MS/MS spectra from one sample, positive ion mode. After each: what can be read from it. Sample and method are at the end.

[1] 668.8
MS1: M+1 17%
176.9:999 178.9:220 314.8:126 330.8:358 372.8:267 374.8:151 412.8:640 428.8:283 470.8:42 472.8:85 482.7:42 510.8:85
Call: Reads as inorganic or metal-containing ion. RT 5.1 min.

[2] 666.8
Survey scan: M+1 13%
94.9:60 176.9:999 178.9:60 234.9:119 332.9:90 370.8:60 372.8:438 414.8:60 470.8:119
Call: Reads as inorganic or metal-containing ion. This scan alone may not settle the call. RT 5.1 min.

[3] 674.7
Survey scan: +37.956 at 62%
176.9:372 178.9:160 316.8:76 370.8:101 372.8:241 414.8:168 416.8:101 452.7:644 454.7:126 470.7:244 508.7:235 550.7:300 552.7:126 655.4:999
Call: Reads as inorganic or metal-containing ion. This scan alone may not settle the call. RT 5.1 min.

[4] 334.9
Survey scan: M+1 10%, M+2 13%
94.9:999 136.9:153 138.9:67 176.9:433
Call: Reads as inorganic or metal-containing ion. RT 5.1 min.

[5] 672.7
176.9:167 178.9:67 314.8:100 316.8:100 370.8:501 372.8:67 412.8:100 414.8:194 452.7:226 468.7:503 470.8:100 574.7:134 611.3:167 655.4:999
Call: Reads as inorganic or metal-containing ion. This scan alone may not settle the call. RT 5.1 min.

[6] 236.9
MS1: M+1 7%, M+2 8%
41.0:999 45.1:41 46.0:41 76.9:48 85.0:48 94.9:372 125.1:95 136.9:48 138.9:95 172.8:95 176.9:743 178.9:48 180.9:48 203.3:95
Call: Reads as inorganic or metal-containing ion. This scan alone may not settle the call. RT 5.1 min.

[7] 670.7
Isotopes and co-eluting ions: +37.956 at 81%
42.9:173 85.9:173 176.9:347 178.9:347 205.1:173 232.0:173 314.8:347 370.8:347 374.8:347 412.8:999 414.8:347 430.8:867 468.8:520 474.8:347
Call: Reads as inorganic or metal-containing ion. This scan alone may not settle the call. RT 5.1 min.

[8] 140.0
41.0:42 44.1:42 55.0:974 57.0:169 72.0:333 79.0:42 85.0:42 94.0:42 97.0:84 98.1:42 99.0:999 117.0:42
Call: Reads as inorganic or metal-containing ion. RT 5.2 min.

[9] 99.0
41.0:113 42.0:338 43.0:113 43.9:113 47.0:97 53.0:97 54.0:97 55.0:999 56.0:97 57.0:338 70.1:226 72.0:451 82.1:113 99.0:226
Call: Reads as inorganic or metal-containing ion. This scan alone may not settle the call. RT 5.2 min.

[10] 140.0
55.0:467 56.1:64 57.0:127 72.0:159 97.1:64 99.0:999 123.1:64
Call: Reads as inorganic or metal-containing ion. RT 5.2 min.

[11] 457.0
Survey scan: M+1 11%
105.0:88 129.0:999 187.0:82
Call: Reads as inorganic or metal-containing ion. RT 5.5 min.

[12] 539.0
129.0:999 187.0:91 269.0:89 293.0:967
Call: Reads as inorganic or metal-containing ion. RT 5.5 min.

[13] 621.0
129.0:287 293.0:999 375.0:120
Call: Reads as inorganic or metal-containing ion. RT 5.5 min.

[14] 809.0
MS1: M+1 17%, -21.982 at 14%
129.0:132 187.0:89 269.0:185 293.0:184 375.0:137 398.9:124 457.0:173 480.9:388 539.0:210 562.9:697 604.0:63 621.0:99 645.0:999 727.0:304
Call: Likely salt cluster ion: C16H26O22SNa9+. RT 5.6 min.

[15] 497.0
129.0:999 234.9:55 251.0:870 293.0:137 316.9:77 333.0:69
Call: Reads as inorganic or metal-containing ion. RT 5.6 min.

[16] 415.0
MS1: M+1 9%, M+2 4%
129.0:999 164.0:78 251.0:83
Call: Reads as inorganic or metal-containing ion. RT 5.6 min.

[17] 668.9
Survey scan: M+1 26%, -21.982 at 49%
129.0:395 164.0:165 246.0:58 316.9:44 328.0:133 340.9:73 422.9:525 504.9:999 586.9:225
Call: Reads as inorganic or metal-containing ion. RT 5.6 min.

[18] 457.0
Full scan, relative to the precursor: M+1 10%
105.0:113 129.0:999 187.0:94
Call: Reads as inorganic or metal-containing ion. RT 5.6 min.

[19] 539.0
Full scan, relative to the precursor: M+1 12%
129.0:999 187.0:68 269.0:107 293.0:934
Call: Reads as inorganic or metal-containing ion. RT 5.6 min.

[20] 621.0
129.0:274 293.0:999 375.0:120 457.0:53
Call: Reads as inorganic or metal-containing ion. RT 5.6 min.

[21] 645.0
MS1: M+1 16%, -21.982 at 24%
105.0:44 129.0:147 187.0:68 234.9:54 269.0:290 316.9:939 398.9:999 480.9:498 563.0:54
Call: Reads as inorganic or metal-containing ion. RT 5.6 min.

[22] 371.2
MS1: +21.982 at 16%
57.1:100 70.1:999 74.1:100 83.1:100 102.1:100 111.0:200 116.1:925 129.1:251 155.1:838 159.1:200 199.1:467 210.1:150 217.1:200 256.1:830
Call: Tentatively Arginine, NC(N)=NCCCC(N)C(=O)O (C6H14N4O2, [2M+Na]+). Another ion of the same compound would help confirm this. RT 5.7 min.

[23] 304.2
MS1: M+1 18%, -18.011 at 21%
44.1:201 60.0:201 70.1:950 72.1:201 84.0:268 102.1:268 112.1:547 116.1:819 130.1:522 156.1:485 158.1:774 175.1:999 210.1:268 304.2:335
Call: Ion formula probably C14H26NO6+. This spectrum alone may not be enough to confirm it. RT 6.2 min.

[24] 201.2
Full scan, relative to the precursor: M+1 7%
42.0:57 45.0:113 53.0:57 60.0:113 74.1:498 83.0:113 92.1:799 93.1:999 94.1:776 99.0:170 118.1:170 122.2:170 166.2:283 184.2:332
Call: Ion formula probably C10H25N4+. Another ion of the same compound would help confirm this. RT 6.5 min.

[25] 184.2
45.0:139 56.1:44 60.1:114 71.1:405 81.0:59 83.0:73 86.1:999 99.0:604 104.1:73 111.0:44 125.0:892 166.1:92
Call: Ion formula probably C10H22N3+. This scan alone may not settle the call. RT 6.5 min.

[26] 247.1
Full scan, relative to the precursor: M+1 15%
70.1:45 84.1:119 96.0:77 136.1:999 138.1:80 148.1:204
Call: Ion formula probably C8H15N4O5+. This spectrum alone may not be enough to confirm it. RT 6.8 min.

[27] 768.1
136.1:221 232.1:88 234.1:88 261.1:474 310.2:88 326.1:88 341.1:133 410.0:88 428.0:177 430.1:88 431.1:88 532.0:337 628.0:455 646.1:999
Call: Likely Coenzyme a, CC(C)(COP(=O)(O)OP(=O)(O)OCC1OC(n2cnc3c(N)ncnc32)C(O)C1OP(=O)(O)O)C(O)C(=O)NCCC(=O)NCCS or a close isomer (C21H36N7O16P3S, [M+H]+). This scan alone may not settle the call. RT 7.0 min.
Possible structures for C21H36N7O16P3S [M+H]+ (probability): Coenzyme a, CC(C)(COP(=O)(O)OP(=O)(O)OCC1OC(n2cnc3c(N)ncnc32)C(O)C1OP(=O)(O)O)C(O)C(=O)NCCC(=O)NCCS 0.23; CC(C)(CC(O)C(=O)NCCC(=O)NCCS)OP(=O)(O)OP(=O)(O)OCC1OC(n2cnc3c(N)ncnc32)C(O)C1OP(=O)(O)O 0.05; CC(C)(COP(=O)(O)OP(=O)(O)OCC1OC(n2cnc3c(N)ncnc32)C(OP(=O)(O)O)C1O)C(O)C(=O)NCCC(=O)NCCS 0.03; something else 0.69

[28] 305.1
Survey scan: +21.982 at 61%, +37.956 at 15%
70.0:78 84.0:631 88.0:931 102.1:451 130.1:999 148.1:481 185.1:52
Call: C10H17N4O7+; most likely C10H16N4O7 as [M+H]+. No structure assigned. Likely class: Carboxylic acids and derivatives. RT 7.0 min.

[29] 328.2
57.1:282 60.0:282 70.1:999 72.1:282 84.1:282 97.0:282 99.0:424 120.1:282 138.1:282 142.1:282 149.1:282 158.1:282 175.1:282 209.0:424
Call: Ion formula probably C21H30NO2+. This spectrum alone may not be enough to confirm it. The spectrum may be mixed. RT 8.1 min.

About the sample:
Sample origin: Homo sapiens
Instrument: ABI Sciex 6600 TripleTOF
Study design: Untargeted metabolomics of MCF-7 breast cancer cells comparing control cells with YEATS4 knockdown cells. The study tests how this histone crotonylation reader affects fatty acid metabolism. Pooled QC samples were also run.
Material: breast cancer cells
Strain: MCF-7
Genotype: YEATS6 knockdown
Run details: chromatography: Reversed phase; ACQUITY UPLC BEH Amide (100 x 2.1mm,1.7um); sample source: MCF-7 cell
Project: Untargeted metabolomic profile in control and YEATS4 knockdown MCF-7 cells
